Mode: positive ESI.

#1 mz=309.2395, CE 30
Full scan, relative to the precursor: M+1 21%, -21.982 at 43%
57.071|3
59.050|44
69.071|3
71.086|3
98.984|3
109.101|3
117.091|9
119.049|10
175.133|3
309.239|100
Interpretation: Small ions: 117.091 C6H13O2+, 109.101 C8H13+, 71.086 C5H11+. Observed at 594 s.

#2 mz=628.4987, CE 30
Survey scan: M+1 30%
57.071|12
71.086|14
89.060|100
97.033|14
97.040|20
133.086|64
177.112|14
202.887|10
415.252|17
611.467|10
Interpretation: C32H70NO10+; most likely C32H66O10 as [M+NH4]+. No structure assigned. Class: Organooxygen compounds. This scan alone may not settle the call. Observed at 595 s.
Fragment ions: 57.071 C4H9+; 71.086 C5H11+; 89.060 C4H9O2+; 133.086 C6H13O3+; 177.112 C8H17O4+
Structure candidates for C32H66O10 [M+NH4]+, most likely first: CCCCCCCCCCCCCCOCCOCCOCCOCCOCCOCCOCCOCCOCCO: 45%; other: 55%

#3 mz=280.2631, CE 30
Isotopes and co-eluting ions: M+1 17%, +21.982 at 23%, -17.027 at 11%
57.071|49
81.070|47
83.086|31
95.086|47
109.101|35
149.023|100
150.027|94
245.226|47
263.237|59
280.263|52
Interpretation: Composition C18H34NO+; not identified further. This scan alone may not settle the call. Observed at 599 s.
Fragment ions: 57.071 C4H9+; 81.070 C6H9+ (C12H25NO lost); 83.086 C6H11+ (C12H23NO lost); 95.086 C7H11+ (C11H23NO lost); 109.101 C8H13+ (C10H21NO lost); 245.226 C18H29+ (H2O + NH3 lost); 280.263 C18H34NO+ precursor

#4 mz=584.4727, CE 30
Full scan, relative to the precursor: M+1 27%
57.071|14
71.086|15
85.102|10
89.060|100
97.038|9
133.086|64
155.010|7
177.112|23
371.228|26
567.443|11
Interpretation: Likely CCCCCCCCCCCCCCOCCOCCOCCOCCOCCOCCOCCOCCO or a close isomer (C30H62O9, [M+NH4]+). Class: Organooxygen compounds. Observed at 599 s.
Fragment ions: 57.071 C4H9+; 71.086 C5H11+; 85.102 C6H13+; 89.060 C4H9O2+; 133.086 C6H13O3+; 177.112 C8H17O4+; 371.228 C16H35O9+
Structure candidates for C30H62O9 [M+NH4]+, most likely first: CCCCCCCCCCCCCCOCCOCCOCCOCCOCCOCCOCCOCCO: 70%; other: 30%

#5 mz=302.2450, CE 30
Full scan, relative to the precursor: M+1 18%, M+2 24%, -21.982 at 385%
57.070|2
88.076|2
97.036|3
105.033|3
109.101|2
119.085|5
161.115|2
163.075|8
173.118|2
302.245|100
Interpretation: Composition C18H33NNaO+; not identified further. This ion alone may not settle the call. Observed at 601 s.

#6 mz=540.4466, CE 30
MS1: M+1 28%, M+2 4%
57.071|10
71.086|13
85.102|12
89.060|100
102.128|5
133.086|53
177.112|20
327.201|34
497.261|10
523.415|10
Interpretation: [M+NH4]+ of C28H58O8; a weak lead is CCCCCCCCCCCCCCOCCOCCOCCOCCOCCOCCOCCO or something close to it. Observed at 602 s.
Fragment ions: 57.071 C4H9+; 71.086 C5H11+; 85.102 C6H13+
Structure candidates for C28H58O8 [M+NH4]+, most likely first: CCCCCCCCCCCCCCOCCOCCOCCOCCOCCOCCOCCO: 59%; other: 41%

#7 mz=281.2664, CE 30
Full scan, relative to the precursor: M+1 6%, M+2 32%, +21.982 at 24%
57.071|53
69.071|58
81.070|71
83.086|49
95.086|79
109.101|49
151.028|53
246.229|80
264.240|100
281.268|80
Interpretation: Composition C18H34NO+; not identified further. The selected precursor is its M+1 isotope peak. Observed at 603 s.

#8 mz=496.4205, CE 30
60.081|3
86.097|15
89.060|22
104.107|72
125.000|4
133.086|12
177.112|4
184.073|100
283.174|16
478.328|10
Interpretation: Small ions: 133.086 C6H13O3+, 104.107 C5H14NO+, 89.060 C4H9O2+, 86.097 C5H12N+. Often a marker: 104.107 (choline), 89.060 (polyethylene glycol unit); isomers are possible. The spectrum may be mixed. Observed at 603 s.

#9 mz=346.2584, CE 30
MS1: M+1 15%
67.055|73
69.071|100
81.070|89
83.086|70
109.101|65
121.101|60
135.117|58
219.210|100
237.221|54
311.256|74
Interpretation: Composition C18H36NO5+; not identified further. Observed at 604 s.
Fragment ions: 67.055 C5H7+; 69.071 C5H9+; 81.070 C6H9+; 83.086 C6H11+; 109.101 C8H13+; 121.101 C9H13+; 135.117 C10H15+

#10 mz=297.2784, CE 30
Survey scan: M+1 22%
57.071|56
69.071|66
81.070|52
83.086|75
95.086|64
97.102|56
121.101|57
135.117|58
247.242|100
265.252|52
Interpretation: Tentatively the lipid FA 18:1 methyl ester (C19H36O2, [M+H]+). Observed at 606 s.
Fragment ions: 57.071 C4H9+; 69.071 C5H9+; 81.070 C6H9+; 83.086 C6H11+; 95.086 C7H11+; 97.102 C7H13+; 121.101 C9H13+ (C10H24O2 lost); 135.117 C10H15+ (C9H22O2 lost); 247.242 C18H31+ (CH6O2 lost)

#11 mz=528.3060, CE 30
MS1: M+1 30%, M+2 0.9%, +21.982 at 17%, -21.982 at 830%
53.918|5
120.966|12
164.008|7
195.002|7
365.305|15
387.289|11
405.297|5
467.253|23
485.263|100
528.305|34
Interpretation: Composition C25H48NNaO7P+; not identified further. Observed at 609 s.

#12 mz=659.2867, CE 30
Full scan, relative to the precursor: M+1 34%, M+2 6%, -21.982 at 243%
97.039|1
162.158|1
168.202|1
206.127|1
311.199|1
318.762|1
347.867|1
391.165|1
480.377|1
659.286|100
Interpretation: Ion formula probably C33H50NaO8P2+. This ion alone may not settle the call. Observed at 610 s.

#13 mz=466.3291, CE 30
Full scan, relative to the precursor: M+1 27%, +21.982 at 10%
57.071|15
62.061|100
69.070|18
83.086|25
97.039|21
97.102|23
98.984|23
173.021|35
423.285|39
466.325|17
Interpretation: C23H49NO6P+; most likely C23H48NO6P as [M+H]+. No structure assigned. Class: Glycerophospholipids. Observed at 610 s.
Fragment ions: 57.071 C4H9+; 62.061 C2H8NO+; 69.070 C5H9+; 83.086 C6H11+; 97.102 C7H13+; 98.984 H4O4P+; 173.021 C3H10O6P+; 466.325 C23H49NO6P+ precursor

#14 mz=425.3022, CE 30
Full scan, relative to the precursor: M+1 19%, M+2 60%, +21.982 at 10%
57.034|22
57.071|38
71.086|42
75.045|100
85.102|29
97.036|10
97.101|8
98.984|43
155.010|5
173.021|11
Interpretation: Tentatively the lipid LPA O-18:0 (C21H45O6P, [M+H]+). Observed at 611 s.
Fragment ions: 57.034 C3H5O+; 57.071 C4H9+; 71.086 C5H11+; 75.045 C3H7O2+; 85.102 C6H13+; 97.101 C7H13+; 98.984 H4O4P+; 155.010 C3H8O5P+; 173.021 C3H10O6P+

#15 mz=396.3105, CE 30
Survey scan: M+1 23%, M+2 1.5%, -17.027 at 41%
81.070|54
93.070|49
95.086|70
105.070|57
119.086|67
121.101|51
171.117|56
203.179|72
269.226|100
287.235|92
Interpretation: Composition C23H42NO4+; not identified further. Observed at 611 s.
Fragment ions: 81.070 C6H9+; 93.070 C7H9+; 95.086 C7H11+; 105.070 C8H9+; 119.086 C9H11+; 121.101 C9H13+; 171.117 C13H15+; 203.179 C15H23+ (C8H19NO4 lost)

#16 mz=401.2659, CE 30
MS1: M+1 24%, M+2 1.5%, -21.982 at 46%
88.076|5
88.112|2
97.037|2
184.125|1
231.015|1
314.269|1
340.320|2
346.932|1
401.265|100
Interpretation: Composition C23H38NaO4+; not identified further. This ion alone may not settle the call. Observed at 613 s.

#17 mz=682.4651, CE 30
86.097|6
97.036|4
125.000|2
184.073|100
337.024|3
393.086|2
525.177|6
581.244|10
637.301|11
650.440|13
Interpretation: Small ions: 86.097 C5H12N+. The spectrum may be mixed. Observed at 614 s.

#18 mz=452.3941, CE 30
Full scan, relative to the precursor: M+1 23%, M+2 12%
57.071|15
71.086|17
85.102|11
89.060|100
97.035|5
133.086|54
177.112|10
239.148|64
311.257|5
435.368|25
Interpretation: Likely CCCCCCCCCCCCCCOCCOCCOCCOCCOCCO or a close isomer (C24H50O6, [M+NH4]+). Observed at 617 s.
Fragment ions: 57.071 C4H9+; 71.086 C5H11+; 85.102 C6H13+
Structure candidates for C24H50O6 [M+NH4]+, most likely first: CCCCCCCCCCCCCCOCCOCCOCCOCCOCCO: 73%; other: 27%

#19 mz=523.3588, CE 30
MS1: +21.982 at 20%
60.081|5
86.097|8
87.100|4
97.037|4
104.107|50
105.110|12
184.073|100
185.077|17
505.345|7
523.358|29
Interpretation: Composition C26H53NO7P+; not identified further. The selected precursor is its M+1 isotope peak. Observed at 617 s.

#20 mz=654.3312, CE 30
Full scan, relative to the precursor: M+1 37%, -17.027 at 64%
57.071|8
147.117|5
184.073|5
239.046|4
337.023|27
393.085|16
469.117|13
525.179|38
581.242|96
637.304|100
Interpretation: Ion formula probably C33H54NO8P2+. Observed at 618 s.

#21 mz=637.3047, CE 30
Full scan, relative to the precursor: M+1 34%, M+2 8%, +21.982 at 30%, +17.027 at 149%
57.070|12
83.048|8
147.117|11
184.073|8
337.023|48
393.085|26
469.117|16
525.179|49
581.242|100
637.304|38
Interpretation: Ion formula probably C33H51O8P2+. Observed at 619 s.

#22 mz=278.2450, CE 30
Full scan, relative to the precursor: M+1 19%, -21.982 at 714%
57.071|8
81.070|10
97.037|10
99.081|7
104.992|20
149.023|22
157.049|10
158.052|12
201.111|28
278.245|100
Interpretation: Composition C16H33NNaO+; not identified further. This ion alone may not settle the call. Observed at 620 s.

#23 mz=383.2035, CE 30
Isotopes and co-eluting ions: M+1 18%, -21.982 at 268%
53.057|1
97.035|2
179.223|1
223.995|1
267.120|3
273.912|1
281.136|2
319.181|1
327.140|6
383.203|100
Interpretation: Ion formula probably C18H32NaO7+. Observed at 621 s.

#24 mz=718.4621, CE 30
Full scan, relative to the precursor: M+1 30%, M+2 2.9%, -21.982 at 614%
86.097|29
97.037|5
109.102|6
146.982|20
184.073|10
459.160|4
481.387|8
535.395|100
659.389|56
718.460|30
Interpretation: Ion formula probably C35H70NNaO10P+. Observed at 624 s.
Fragment ions: 86.097 C5H12N+; 109.102 C8H13+; 146.982 C2H5NaO4P+; 481.387 C27H54NaO5+; 659.389 C32H61NaO10P+ (C3H9N lost); 718.460 C35H70NNaO10P+ precursor

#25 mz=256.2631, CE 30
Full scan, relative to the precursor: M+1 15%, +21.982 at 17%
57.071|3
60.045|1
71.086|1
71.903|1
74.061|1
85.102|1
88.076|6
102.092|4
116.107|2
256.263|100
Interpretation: Likely Palmitamide, CCCCCCCCCCCCCCCC(N)=O or a close isomer (C16H33NO, [M+H]+). Observed at 627 s.
Fragment ions: 57.071 C4H9+ (C12H25NO lost); 60.045 C2H6NO+ (C14H28 lost); 71.086 C5H11+ (C11H23NO lost); 74.061 C3H8NO+ (C13H26 lost); 85.102 C6H13+ (C10H21NO lost); 88.076 C4H10NO+ (C12H24 lost); 102.092 C5H12NO+ (C11H22 lost); 116.107 C6H14NO+ (C10H20 lost); 256.263 C16H34NO+ precursor
Structure candidates for C16H33NO [M+H]+, most likely first: Palmitamide, CCCCCCCCCCCCCCCC(N)=O: 87%; other: 13%

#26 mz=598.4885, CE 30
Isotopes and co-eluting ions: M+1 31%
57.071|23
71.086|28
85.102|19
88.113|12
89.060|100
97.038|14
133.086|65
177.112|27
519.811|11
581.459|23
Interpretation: [M+NH4]+ of C31H64O9; a weak lead is CCCCCCCCCCCCCCCOCCOCCOCCOCCOCCOCCOCCOCCO or something close to it. Observed at 627 s.
Fragment ions: 57.071 C4H9+; 71.086 C5H11+; 85.102 C6H13+
Structure candidates for C31H64O9 [M+NH4]+, most likely first: CCCCCCCCCCCCCCCOCCOCCOCCOCCOCCOCCOCCOCCO: 60%; other: 40%

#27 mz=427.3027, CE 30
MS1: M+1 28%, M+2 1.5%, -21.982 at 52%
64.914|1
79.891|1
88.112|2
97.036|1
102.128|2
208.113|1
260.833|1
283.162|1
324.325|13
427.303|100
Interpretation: Small ions: 102.128 C6H16N+, 88.112 C5H14N+. Observed at 628 s.

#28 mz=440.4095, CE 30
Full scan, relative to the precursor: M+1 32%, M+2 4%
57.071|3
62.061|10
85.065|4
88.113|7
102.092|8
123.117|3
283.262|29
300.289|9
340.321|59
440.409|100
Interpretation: C27H54NO3+; most likely C27H53NO3 as [M+H]+. No structure assigned. Observed at 629 s.

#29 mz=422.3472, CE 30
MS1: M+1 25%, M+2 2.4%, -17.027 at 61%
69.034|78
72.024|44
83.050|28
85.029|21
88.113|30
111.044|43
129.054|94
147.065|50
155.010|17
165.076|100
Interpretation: Ion formula probably C22H48NO6+. Observed at 631 s.
Fragment ions: 69.034 C4H5O+; 83.050 C5H7O+; 85.029 C4H5O2+; 88.113 C5H14N+; 111.044 C6H7O2+; 129.054 C6H9O3+; 147.065 C6H11O4+; 165.076 C6H13O5+

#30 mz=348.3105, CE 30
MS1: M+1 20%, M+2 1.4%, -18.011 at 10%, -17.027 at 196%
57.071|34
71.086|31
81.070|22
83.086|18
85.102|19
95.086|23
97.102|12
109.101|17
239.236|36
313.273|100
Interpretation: Composition C19H42NO4+; not identified further. Observed at 631 s.
Fragment ions: 57.071 C4H9+; 71.086 C5H11+; 81.070 C6H9+; 83.086 C6H11+; 85.102 C6H13+; 95.086 C7H11+; 97.102 C7H13+; 109.101 C8H13+

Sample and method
Sample origin: Mus musculus
Mass spectrometer: Thermo Q Exactive Plus Orbitrap
Study design: Mouse N2A cells lacking Piezo1 were transfected with an empty tdTomato vector (mock), TMEM120A or TMEM120B. Lipid profiles were compared to test whether TMEM120A changes cellular lipid content, which could explain its inhibition of PIEZO2 channels.
Time: 48 hours after transfection
Method: positive ionization, reversed phase lipidomics
Strain: N2A Piezo1 knockout cell line
Material: Neuro2A cells
This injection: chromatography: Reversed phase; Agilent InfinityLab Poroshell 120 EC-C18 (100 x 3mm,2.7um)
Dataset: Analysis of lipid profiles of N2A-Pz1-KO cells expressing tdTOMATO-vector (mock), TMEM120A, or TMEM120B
